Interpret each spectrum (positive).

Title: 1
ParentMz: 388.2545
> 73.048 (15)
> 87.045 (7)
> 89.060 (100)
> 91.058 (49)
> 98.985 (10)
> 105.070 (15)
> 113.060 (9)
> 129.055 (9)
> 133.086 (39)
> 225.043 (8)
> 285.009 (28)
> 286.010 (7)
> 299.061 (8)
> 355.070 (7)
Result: By mass alone: 129.055 C6H9O3+, 113.060 C6H9O2+, 105.070 C8H9+, 89.060 C4H9O2+, 87.045 C4H7O2+. Elutes at 16.0 min.

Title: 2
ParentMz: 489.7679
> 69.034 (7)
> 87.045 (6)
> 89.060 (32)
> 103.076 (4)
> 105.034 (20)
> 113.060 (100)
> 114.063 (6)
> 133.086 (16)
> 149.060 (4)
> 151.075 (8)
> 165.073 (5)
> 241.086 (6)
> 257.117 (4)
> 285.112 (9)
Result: By mass alone: 113.060 C6H9O2+, 89.060 C4H9O2+, 87.045 C4H7O2+, 69.034 C4H5O+. Elutes at 16.0 min.

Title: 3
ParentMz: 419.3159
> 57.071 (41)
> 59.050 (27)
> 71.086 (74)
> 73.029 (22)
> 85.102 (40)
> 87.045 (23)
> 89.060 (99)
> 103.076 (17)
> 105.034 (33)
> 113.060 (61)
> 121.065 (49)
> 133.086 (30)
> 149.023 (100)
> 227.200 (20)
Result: By mass alone: 121.065 C8H9O+, 113.060 C6H9O2+, 103.076 C5H11O2+, 89.060 C4H9O2+, 87.045 C4H7O2+, 85.102 C6H13+, 73.029 C3H5O2+, 71.086 C5H11+, 59.050 C3H7O+. Elutes at 16.0 min.

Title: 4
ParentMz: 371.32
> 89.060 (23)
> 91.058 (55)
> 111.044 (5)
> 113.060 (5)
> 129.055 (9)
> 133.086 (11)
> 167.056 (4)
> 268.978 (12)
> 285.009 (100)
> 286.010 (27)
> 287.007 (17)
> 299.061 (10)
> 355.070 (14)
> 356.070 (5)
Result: Likely siloxane background ion. Elutes at 16.0 min.

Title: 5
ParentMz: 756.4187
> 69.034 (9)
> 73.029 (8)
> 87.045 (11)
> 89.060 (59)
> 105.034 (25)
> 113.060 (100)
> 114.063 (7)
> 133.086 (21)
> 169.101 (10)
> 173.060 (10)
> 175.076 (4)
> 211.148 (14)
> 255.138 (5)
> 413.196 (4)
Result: By mass alone: 113.060 C6H9O2+, 89.060 C4H9O2+, 87.045 C4H7O2+, 73.029 C3H5O2+, 69.034 C4H5O+. Elutes at 16.1 min.

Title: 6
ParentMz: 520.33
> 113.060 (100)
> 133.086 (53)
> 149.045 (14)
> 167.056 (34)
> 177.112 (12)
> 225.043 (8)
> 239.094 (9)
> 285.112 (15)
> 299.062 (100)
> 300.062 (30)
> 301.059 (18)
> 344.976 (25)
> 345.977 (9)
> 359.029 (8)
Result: By mass alone: 113.060 C6H9O2+. Elutes at 16.1 min.

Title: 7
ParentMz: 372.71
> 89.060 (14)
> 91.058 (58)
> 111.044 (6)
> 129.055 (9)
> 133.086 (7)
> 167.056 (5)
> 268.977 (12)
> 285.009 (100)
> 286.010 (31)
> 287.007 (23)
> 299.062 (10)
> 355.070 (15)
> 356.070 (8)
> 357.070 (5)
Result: Likely siloxane background ion. Elutes at 16.1 min.

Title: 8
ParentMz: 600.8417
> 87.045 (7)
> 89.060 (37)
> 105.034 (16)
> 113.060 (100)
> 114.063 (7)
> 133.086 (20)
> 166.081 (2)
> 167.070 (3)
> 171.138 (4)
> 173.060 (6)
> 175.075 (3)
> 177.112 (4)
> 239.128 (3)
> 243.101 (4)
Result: By mass alone: 113.060 C6H9O2+, 89.060 C4H9O2+, 87.045 C4H7O2+. Elutes at 16.1 min.

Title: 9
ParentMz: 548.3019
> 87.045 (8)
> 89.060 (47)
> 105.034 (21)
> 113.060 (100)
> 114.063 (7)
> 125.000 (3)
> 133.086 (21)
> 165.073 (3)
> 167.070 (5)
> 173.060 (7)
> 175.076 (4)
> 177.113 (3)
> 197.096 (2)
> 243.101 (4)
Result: By mass alone: 113.060 C6H9O2+, 89.060 C4H9O2+, 87.045 C4H7O2+. Elutes at 16.1 min.

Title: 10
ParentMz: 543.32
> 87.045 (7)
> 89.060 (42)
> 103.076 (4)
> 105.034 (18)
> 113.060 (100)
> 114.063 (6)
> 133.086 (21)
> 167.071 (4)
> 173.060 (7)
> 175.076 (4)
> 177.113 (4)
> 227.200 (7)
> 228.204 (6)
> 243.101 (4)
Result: By mass alone: 113.060 C6H9O2+, 89.060 C4H9O2+, 87.045 C4H7O2+. Elutes at 16.1 min.

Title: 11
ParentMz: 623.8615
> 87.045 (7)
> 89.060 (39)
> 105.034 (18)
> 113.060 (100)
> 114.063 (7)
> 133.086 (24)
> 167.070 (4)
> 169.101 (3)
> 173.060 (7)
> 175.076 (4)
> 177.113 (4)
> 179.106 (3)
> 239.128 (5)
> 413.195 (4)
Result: By mass alone: 113.060 C6H9O2+, 89.060 C4H9O2+, 87.045 C4H7O2+. Elutes at 16.1 min.

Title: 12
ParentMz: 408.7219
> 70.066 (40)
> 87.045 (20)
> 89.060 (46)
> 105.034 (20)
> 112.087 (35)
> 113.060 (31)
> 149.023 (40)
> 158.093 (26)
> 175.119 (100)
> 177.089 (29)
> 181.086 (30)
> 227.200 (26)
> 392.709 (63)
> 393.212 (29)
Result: By mass alone: 158.093 C6H12N3O2+, 113.060 C6H9O2+, 112.087 C5H10N3+, 89.060 C4H9O2+, 87.045 C4H7O2+, 70.066 C4H8N+. Elutes at 16.1 min.

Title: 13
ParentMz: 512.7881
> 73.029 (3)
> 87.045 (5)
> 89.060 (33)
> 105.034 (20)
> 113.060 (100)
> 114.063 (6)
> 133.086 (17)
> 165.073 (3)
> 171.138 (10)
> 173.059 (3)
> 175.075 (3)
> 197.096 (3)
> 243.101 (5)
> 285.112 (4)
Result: By mass alone: 113.060 C6H9O2+, 89.060 C4H9O2+, 87.045 C4H7O2+. Elutes at 16.1 min.

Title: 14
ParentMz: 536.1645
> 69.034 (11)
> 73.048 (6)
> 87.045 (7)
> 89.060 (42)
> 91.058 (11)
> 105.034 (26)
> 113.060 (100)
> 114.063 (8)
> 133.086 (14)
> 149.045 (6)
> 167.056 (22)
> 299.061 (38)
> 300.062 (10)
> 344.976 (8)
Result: By mass alone: 113.060 C6H9O2+, 89.060 C4H9O2+, 87.045 C4H7O2+, 69.034 C4H5O+. Elutes at 16.1 min.

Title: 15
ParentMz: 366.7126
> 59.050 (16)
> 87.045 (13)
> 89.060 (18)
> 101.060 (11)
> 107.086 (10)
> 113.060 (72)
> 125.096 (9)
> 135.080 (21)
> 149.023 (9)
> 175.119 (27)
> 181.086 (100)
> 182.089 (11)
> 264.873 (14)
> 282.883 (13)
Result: By mass alone: 125.096 C8H13O+, 113.060 C6H9O2+, 107.086 C8H11+, 101.060 C5H9O2+, 89.060 C4H9O2+, 87.045 C4H7O2+, 59.050 C3H7O+. Elutes at 16.1 min.

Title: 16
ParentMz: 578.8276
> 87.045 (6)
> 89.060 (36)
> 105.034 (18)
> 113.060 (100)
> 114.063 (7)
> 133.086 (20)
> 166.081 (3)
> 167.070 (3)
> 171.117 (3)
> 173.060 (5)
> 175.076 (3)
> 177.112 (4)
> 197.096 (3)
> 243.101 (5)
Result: By mass alone: 113.060 C6H9O2+, 89.060 C4H9O2+, 87.045 C4H7O2+. Elutes at 16.1 min.

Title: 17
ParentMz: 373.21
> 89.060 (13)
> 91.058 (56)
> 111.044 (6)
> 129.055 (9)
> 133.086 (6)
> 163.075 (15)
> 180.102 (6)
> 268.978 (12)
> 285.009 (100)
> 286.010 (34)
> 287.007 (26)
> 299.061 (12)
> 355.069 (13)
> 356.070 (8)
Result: By mass alone: 129.055 C6H9O3+, 111.044 C6H7O2+, 89.060 C4H9O2+. Elutes at 16.2 min.

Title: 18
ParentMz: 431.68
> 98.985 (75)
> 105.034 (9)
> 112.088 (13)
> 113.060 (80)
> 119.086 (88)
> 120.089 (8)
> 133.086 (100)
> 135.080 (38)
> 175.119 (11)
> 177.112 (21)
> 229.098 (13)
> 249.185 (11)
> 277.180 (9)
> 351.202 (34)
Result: By mass alone: 119.086 C9H11+, 113.060 C6H9O2+, 112.088 C5H10N3+. Elutes at 16.2 min.

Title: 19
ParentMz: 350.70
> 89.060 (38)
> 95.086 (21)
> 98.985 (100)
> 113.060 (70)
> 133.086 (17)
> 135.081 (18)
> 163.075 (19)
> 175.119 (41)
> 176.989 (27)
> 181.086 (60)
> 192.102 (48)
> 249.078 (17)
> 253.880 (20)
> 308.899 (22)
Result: By mass alone: 113.060 C6H9O2+, 95.086 C7H11+, 89.060 C4H9O2+. Elutes at 16.2 min.

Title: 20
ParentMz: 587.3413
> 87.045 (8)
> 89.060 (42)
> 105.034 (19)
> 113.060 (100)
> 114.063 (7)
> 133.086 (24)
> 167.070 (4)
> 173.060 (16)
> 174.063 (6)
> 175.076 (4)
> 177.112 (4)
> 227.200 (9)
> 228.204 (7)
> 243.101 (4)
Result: By mass alone: 113.060 C6H9O2+, 89.060 C4H9O2+, 87.045 C4H7O2+. Elutes at 16.2 min.

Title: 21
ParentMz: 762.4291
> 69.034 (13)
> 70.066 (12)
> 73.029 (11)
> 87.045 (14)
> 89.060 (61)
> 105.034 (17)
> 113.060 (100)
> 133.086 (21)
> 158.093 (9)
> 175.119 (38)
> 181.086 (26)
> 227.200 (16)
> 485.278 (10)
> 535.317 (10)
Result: By mass alone: 113.060 C6H9O2+, 89.060 C4H9O2+, 87.045 C4H7O2+, 73.029 C3H5O2+, 70.066 C4H8N+, 69.034 C4H5O+. Elutes at 16.2 min.

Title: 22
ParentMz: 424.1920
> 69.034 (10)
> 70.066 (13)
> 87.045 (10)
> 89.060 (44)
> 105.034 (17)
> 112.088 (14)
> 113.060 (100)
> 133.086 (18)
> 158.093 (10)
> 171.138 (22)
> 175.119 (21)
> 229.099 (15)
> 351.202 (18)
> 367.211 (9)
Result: By mass alone: 113.060 C6H9O2+, 112.088 C5H10N3+, 89.060 C4H9O2+, 87.045 C4H7O2+, 70.066 C4H8N+, 69.034 C4H5O+. Elutes at 16.2 min.

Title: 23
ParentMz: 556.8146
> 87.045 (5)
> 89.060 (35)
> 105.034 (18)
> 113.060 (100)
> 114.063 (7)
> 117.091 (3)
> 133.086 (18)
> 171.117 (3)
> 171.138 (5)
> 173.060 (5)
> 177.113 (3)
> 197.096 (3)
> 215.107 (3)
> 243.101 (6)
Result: By mass alone: 113.060 C6H9O2+, 89.060 C4H9O2+, 87.045 C4H7O2+. Elutes at 16.2 min.

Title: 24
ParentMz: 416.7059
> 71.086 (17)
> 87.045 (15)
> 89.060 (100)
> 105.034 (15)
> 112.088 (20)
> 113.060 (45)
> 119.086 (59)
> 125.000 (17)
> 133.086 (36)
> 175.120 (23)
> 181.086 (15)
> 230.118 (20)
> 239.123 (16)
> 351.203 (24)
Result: By mass alone: 119.086 C9H11+, 113.060 C6H9O2+, 112.088 C5H10N3+, 89.060 C4H9O2+, 87.045 C4H7O2+, 71.086 C5H11+. Elutes at 16.2 min.

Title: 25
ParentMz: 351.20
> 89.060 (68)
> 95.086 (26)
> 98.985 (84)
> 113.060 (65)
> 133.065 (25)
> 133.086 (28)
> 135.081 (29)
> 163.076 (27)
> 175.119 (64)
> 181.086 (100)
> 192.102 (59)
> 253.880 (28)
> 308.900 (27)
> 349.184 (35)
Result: By mass alone: 133.065 C9H9O+, 113.060 C6H9O2+, 95.086 C7H11+, 89.060 C4H9O2+. Elutes at 16.2 min.

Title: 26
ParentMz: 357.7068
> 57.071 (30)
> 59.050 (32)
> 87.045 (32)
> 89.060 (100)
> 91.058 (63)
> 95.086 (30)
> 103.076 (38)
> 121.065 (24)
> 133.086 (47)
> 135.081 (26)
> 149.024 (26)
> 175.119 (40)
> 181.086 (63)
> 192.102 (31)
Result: By mass alone: 121.065 C8H9O+, 103.076 C5H11O2+, 95.086 C7H11+, 89.060 C4H9O2+, 87.045 C4H7O2+. Elutes at 16.2 min.

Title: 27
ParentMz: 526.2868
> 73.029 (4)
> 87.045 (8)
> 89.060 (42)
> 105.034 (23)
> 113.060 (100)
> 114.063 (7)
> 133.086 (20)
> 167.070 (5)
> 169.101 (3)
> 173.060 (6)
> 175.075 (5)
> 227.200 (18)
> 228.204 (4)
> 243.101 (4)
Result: By mass alone: 113.060 C6H9O2+, 89.060 C4H9O2+, 87.045 C4H7O2+. Elutes at 16.2 min.

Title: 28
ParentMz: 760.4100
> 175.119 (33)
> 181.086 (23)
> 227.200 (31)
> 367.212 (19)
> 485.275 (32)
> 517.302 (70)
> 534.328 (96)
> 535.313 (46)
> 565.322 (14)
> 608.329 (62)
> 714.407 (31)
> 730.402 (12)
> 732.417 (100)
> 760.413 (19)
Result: No confident match or formula. Elutes at 16.2 min.

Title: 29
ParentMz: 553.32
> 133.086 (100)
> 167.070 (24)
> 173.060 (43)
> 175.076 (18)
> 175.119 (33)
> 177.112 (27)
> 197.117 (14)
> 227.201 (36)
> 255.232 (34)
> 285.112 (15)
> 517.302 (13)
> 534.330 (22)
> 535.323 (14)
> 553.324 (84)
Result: Unassigned. Elutes at 16.2 min.

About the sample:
Source: Theonella swinhoei
Mass spectrometer: Q Exactive
Study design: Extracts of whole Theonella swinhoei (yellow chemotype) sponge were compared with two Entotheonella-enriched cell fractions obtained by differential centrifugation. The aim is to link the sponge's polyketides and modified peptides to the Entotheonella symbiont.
Material: whole sponge
Strain: yellow chemotype
Dataset: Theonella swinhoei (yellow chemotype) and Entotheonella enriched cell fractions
